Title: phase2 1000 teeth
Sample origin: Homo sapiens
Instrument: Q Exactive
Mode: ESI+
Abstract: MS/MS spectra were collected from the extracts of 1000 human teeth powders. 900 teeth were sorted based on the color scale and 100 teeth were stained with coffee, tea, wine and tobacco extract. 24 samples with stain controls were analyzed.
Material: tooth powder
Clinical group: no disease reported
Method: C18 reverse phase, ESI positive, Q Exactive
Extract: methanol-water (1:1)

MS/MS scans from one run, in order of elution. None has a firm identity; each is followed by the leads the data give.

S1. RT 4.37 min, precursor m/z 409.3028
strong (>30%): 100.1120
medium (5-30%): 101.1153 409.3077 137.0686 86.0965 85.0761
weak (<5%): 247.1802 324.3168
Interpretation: C21H42N2NaO4+; most likely C21H42N2O4 as [M+Na]+. No structure assigned. A better scan would help confirm this.
Assigned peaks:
m/z 85.0761 C4H9N2+
m/z 86.0965 C5H12N+
m/z 100.1120 C6H14N+
m/z 137.0686 C5H10N2NaO+
m/z 409.3077 C21H42N2NaO4+ (precursor)

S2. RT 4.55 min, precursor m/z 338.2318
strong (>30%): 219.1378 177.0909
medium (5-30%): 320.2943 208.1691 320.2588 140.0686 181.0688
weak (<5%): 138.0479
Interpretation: Formula candidates: C19H32NO4+ (59% of fragment height).

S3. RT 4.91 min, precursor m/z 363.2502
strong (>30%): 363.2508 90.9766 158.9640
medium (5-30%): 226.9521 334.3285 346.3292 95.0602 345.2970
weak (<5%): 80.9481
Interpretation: Ion formula C20H36NaO4+; adduct and structure open.

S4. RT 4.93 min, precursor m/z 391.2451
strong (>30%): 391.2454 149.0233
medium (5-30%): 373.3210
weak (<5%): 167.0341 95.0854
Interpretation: Ion formula probably C21H36NaO5+.
Assigned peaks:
m/z 95.0854 C7H11+
m/z 149.0233 C8H5O3+
m/z 167.0341 C8H7O4+
m/z 391.2454 C21H36NaO5+ (precursor)

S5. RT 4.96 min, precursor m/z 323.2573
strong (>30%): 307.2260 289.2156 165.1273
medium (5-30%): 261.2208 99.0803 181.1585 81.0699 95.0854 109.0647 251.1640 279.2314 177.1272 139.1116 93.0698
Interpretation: C20H35O3+; most likely C20H34O3 as [M+H]+. No structure assigned.
Assigned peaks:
m/z 81.0699 C6H9+
m/z 93.0698 C7H9+
m/z 95.0854 C7H11+
m/z 99.0803 C6H11O+
m/z 109.0647 C7H9O+
m/z 139.1116 C9H15O+
m/z 165.1273 C11H17O+
m/z 177.1272 C12H17O+
m/z 181.1585 C12H21O+
m/z 251.1640 C15H23O3+ (loss of C5H12)
m/z 261.2208 C18H29O+ (loss of C2H6O2)
m/z 279.2314 C18H31O2+ (loss of C2H4O)
m/z 289.2156 C19H29O2+ (loss of CH6O)
m/z 307.2260 C19H31O3+ (loss of CH4)

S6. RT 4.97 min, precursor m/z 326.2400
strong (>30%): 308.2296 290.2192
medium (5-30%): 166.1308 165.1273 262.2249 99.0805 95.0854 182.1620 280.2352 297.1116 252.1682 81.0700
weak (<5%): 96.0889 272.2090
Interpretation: Ion formula probably C19H33O4+. The selected precursor is its M+1 isotope peak.

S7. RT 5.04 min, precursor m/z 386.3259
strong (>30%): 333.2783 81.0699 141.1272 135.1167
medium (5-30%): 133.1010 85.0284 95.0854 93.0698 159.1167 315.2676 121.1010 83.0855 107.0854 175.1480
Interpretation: Ion formula probably C22H44NO4+.
Assigned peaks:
m/z 81.0699 C6H9+
m/z 83.0855 C6H11+
m/z 85.0284 C4H5O2+
m/z 93.0698 C7H9+
m/z 95.0854 C7H11+
m/z 107.0854 C8H11+
m/z 121.1010 C9H13+
m/z 133.1010 C10H13+
m/z 135.1167 C10H15+
m/z 141.1272 C9H17O+
m/z 159.1167 C12H15+
m/z 175.1480 C13H19+
m/z 315.2676 C22H35O+ (loss of H9NO3)
m/z 333.2783 C22H37O2+ (loss of 2 H2O + NH3)

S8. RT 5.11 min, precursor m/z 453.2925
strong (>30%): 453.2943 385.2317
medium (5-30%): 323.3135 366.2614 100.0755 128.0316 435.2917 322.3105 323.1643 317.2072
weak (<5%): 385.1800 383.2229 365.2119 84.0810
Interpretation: Ion formula probably C22H42N2NaO6+.
Assigned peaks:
m/z 84.0810 C5H10N+
m/z 100.0755 C5H10NO+
m/z 128.0316 C3H7NNaO3+
m/z 322.3105 C21H40NO+
m/z 366.2614 C19H37NNaO4+ (loss of C3H5NO2)
m/z 385.2317 C17H34N2NaO6+ (loss of C5H8)
m/z 453.2943 C22H42N2NaO6+ (precursor)

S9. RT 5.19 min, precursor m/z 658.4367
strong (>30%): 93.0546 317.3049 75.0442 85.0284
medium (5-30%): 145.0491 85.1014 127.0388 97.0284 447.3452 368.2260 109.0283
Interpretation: Ion formula probably C31H64NO13+.
Assigned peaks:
m/z 75.0442 C3H7O2+
m/z 85.0284 C4H5O2+
m/z 85.1014 C6H13+
m/z 93.0546 C3H9O3+
m/z 97.0284 C5H5O2+
m/z 109.0283 C6H5O2+
m/z 127.0388 C6H7O3+
m/z 145.0491 C6H9O4+
m/z 317.3049 C19H41O3+
m/z 368.2260 C16H34NO8+
m/z 447.3452 C28H47O4+

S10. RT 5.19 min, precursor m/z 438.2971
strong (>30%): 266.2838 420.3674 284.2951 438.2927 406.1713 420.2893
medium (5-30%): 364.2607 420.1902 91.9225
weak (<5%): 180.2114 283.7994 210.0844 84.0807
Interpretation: Likely the lipid LPE O-16:1 (C21H44NO6P, [M+H]+).
Assigned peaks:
m/z 84.0807 C5H10N+
m/z 266.2838 C18H36N+
m/z 284.2951 C18H38NO+
m/z 364.2607 C18H39NO4P+ (loss of C3H6O2)
m/z 420.2893 C21H43NO5P+ (loss of H2O)
m/z 438.2927 C21H45NO6P+ (precursor)

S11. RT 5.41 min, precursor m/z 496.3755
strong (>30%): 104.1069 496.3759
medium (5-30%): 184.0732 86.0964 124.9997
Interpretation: Likely the lipid LPC O-17:0 (C25H54NO6P, [M+H]+).
Assigned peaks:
m/z 86.0964 C5H12N+
m/z 104.1069 C5H14NO+
m/z 124.9997 C2H6O4P+
m/z 184.0732 C5H15NO4P+
m/z 496.3759 C25H55NO6P+ (precursor)

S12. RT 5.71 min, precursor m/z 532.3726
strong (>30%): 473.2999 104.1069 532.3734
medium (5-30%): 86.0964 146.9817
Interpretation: Likely the lipid LPC O-18:0 (C26H56NO6P, [M+Na]+).
Assigned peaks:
m/z 86.0964 C5H12N+
m/z 104.1069 C5H14NO+
m/z 146.9817 C2H5NaO4P+
m/z 473.2999 C23H47NaO6P+ (loss of C3H9N)
m/z 532.3734 C26H56NNaO6P+ (precursor)

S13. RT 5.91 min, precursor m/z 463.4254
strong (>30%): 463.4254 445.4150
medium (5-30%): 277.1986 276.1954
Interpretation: Ion formula probably C29H55N2O2+.
Ranked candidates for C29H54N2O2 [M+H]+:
0.13 CCCCCC(C)C1CCC2C3CC(NCCCN)C4(O)CC(O)CCC4(C)C3CCC12C
0.87 something else
Assigned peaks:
m/z 445.4150 C29H53N2O+ (loss of H2O)
m/z 463.4254 C29H55N2O2+ (precursor)

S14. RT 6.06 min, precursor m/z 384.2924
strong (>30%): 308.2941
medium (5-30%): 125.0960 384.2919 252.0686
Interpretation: Formula candidates: C22H42NO2S+ (82% of fragment height). Top candidate: [M+H]+ of C22H41NO2S. If C22H42NO2S+: fragments: 308.2941 C20H38NO+, 125.0960 C8H13O+.

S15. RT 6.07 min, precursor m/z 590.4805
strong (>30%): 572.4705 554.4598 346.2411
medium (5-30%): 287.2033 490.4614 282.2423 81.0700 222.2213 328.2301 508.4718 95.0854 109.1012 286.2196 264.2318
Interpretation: Ion formula probably C33H68NO5S+.
Assigned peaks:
m/z 81.0700 C6H9+
m/z 95.0854 C7H11+
m/z 109.1012 C8H13+
m/z 222.2213 C15H28N+
m/z 264.2318 C17H30NO+
m/z 282.2423 C17H32NO2+
m/z 286.2196 C16H32NOS+
m/z 287.2033 C16H31O2S+
m/z 346.2411 C18H36NO3S+
m/z 490.4614 C32H60NO2+
m/z 508.4718 C32H62NO3+ (loss of CH6O2S)
m/z 554.4598 C33H64NO3S+ (loss of 2 H2O)
m/z 572.4705 C33H66NO4S+ (loss of H2O)

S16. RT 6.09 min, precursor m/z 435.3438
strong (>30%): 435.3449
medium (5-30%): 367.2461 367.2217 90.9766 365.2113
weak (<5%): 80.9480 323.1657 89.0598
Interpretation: Ion formula probably C25H48NaO4+. This ion alone may not settle the call.

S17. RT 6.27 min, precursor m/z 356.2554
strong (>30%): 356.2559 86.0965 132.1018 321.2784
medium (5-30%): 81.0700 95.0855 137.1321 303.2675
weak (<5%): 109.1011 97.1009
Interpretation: Ion formula probably C18H34N3O4+. A better scan would help confirm this.
Assigned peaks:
m/z 81.0700 C6H9+
m/z 86.0965 C5H12N+
m/z 95.0855 C7H11+
m/z 97.1009 C7H13+
m/z 109.1011 C8H13+
m/z 132.1018 C6H14NO2+
m/z 137.1321 C10H17+
m/z 356.2559 C18H34N3O4+ (precursor)

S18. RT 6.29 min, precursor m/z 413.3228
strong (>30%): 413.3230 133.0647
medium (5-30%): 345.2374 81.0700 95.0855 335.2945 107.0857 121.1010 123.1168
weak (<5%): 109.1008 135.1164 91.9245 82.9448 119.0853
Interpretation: Ion formula probably C22H46NaO5+. This ion alone may not settle the call.
Assigned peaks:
m/z 81.0700 C6H9+
m/z 95.0855 C7H11+
m/z 107.0857 C8H11+
m/z 109.1008 C8H13+
m/z 119.0853 C9H11+
m/z 121.1010 C9H13+
m/z 123.1168 C9H15+
m/z 135.1164 C10H15+
m/z 335.2945 C22H39O2+ (loss of H7NaO3)
m/z 413.3230 C22H46NaO5+ (precursor)

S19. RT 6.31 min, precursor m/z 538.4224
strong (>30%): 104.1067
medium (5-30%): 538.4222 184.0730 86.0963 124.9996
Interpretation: C28H61NO6P+; most likely C28H60NO6P as [M+H]+. No structure assigned. Likely class: Glycerophospholipids.
Assigned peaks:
m/z 86.0963 C5H12N+
m/z 104.1067 C5H14NO+
m/z 124.9996 C2H6O4P+
m/z 184.0730 C5H15NO4P+
m/z 538.4222 C28H61NO6P+ (precursor)

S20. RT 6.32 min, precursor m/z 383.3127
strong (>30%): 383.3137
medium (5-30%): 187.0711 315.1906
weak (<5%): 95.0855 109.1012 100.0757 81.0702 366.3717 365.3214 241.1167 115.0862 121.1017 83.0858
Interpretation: Fragments with one fitting formula: 121.1017 C9H13+, 115.0862 C5H11N2O+, 109.1012 C8H13+, 100.0757 C5H10NO+, 95.0855 C7H11+, 83.0858 C6H11+, 81.0702 C6H9+.

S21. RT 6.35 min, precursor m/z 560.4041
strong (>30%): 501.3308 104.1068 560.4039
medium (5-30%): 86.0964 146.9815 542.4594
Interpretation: Likely the lipid LPC O-20:0 (C28H60NO6P, [M+Na]+).
Assigned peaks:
m/z 86.0964 C5H12N+
m/z 104.1068 C5H14NO+
m/z 146.9815 C2H5NaO4P+
m/z 501.3308 C25H51NaO6P+ (loss of C3H9N)
m/z 560.4039 C28H60NNaO6P+ (precursor)

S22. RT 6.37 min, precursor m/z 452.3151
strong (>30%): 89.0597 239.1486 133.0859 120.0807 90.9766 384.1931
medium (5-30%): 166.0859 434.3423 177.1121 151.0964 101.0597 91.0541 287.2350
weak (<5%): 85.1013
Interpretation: Tentatively the lipid FA 20:4 amide of phenylalanine (C29H41NO3, [M+H]+).
Assigned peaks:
m/z 85.1013 C6H13+
m/z 91.0541 C7H7+
m/z 101.0597 C5H9O2+
m/z 120.0807 C8H10N+
m/z 166.0859 C9H12NO2+

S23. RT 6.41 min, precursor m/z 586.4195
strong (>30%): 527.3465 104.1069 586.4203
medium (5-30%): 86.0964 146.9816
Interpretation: Likely the lipid LPC O-22:1 (C30H62NO6P, [M+Na]+).
Assigned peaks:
m/z 86.0964 C5H12N+
m/z 104.1069 C5H14NO+
m/z 146.9816 C2H5NaO4P+
m/z 527.3465 C27H53NaO6P+ (loss of C3H9N)
m/z 586.4203 C30H62NNaO6P+ (precursor)

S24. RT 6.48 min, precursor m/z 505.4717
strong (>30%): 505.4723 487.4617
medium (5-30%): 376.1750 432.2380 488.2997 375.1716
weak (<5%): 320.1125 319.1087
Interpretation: Ion formula probably C32H61N2O2+.
Assigned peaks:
m/z 487.4617 C32H59N2O+ (loss of H2O)
m/z 505.4723 C32H61N2O2+ (precursor)

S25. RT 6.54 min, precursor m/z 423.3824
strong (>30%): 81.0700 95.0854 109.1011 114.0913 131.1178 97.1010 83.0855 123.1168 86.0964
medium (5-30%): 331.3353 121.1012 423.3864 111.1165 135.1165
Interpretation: Fragments with one fitting formula: 135.1165 C10H15+, 131.1178 C6H15N2O+, 123.1168 C9H15+, 121.1012 C9H13+, 111.1165 C8H15+, 109.1011 C8H13+, 97.1010 C7H13+, 95.0854 C7H11+, 86.0964 C5H12N+, 83.0855 C6H11+, 81.0700 C6H9+.

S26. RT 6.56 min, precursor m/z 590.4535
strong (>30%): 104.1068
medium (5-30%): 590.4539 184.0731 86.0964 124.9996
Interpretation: Tentatively the lipid LPC O-24:2 (C32H64NO6P, [M+H]+).
Assigned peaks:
m/z 86.0964 C5H12N+
m/z 104.1068 C5H14NO+
m/z 124.9996 C2H6O4P+
m/z 184.0731 C5H15NO4P+
m/z 590.4539 C32H65NO6P+ (precursor)

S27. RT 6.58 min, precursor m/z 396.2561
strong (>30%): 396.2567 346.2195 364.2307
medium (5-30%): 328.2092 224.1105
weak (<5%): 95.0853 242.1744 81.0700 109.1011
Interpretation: C22H38NO3S+; most likely C22H37NO3S as [M+H]+. No structure assigned.
Assigned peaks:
m/z 81.0700 C6H9+
m/z 95.0853 C7H11+
m/z 109.1011 C8H13+
m/z 224.1105 C12H18NOS+
m/z 242.1744 C13H24NO3+
m/z 328.2092 C21H30NS+ (loss of CH8O3)
m/z 346.2195 C21H32NOS+ (loss of CH6O2)
m/z 364.2307 C21H34NO2S+ (loss of CH4O)
m/z 396.2567 C22H38NO3S+ (precursor)

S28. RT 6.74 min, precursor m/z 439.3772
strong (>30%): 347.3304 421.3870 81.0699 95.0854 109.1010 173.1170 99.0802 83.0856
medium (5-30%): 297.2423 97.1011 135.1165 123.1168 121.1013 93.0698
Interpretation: Likely the lipid MG 24:2 (C27H50O4, [M+H]+).
Assigned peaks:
m/z 81.0699 C6H9+
m/z 83.0856 C6H11+
m/z 93.0698 C7H9+
m/z 95.0854 C7H11+
m/z 97.1011 C7H13+
m/z 99.0802 C6H11O+
m/z 109.1010 C8H13+
m/z 121.1013 C9H13+
m/z 123.1168 C9H15+
m/z 135.1165 C10H15+
m/z 173.1170 C9H17O3+
m/z 297.2423 C18H33O3+
m/z 347.3304 C24H43O+ (loss of C3H8O3)

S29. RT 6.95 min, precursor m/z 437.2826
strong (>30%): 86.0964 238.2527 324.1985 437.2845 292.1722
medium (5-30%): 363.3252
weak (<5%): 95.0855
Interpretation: Ion formula probably C24H41N2O3S+.
Assigned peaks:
m/z 86.0964 C5H12N+
m/z 95.0855 C7H11+
m/z 238.2527 C16H32N+
m/z 292.1722 C17H26NOS+
m/z 324.1985 C18H30NO2S+
m/z 437.2845 C24H41N2O3S+ (precursor)
